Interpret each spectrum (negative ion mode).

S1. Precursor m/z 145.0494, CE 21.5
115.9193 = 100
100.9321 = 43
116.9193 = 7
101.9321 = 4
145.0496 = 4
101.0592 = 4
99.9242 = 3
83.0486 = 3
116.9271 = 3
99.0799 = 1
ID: Likely inorganic or metal-containing ion. The spectrum may be mixed. tR 17.0 min.

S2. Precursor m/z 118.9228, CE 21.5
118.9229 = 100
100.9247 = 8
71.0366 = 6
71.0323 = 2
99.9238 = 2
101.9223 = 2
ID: Likely inorganic or metal-containing ion. The spectrum may be mixed. tR 17.0 min.

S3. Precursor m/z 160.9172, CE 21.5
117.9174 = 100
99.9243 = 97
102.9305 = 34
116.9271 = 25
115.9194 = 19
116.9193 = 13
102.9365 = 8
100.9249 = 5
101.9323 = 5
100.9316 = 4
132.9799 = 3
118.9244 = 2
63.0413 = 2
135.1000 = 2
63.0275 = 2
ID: Likely inorganic or metal-containing ion. The spectrum may be mixed. tR 17.0 min.

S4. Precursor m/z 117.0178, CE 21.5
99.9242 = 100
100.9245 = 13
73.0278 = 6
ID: Likely inorganic or metal-containing ion. The spectrum may be mixed. tR 17.0 min.

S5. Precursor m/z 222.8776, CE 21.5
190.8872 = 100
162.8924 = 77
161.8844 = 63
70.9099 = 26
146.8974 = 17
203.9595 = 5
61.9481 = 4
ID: Likely inorganic or metal-containing ion. tR 17.0 min.

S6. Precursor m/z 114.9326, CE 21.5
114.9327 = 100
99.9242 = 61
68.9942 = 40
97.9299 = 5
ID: Likely inorganic or metal-containing ion. A better scan would help confirm this. tR 17.0 min.

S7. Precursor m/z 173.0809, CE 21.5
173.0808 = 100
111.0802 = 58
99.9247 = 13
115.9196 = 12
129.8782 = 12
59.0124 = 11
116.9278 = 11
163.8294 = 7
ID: Likely inorganic or metal-containing ion. A better scan would help confirm this. tR 17.0 min.

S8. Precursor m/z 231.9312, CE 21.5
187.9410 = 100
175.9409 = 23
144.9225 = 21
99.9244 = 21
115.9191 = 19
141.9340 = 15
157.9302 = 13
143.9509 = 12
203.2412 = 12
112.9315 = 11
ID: Likely inorganic or metal-containing ion. tR 17.1 min.

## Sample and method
Sample origin: Solanum lycopersicum
Mass spectrometer: Thermo Q Exactive Plus Orbitrap
Study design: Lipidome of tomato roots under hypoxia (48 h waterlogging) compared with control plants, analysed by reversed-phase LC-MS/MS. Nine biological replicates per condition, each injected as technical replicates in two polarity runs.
Material: roots
Strain: Moneymaker
Treatment: control (no waterlogging)
Method: C30 reversed phase, negative mode
Extract: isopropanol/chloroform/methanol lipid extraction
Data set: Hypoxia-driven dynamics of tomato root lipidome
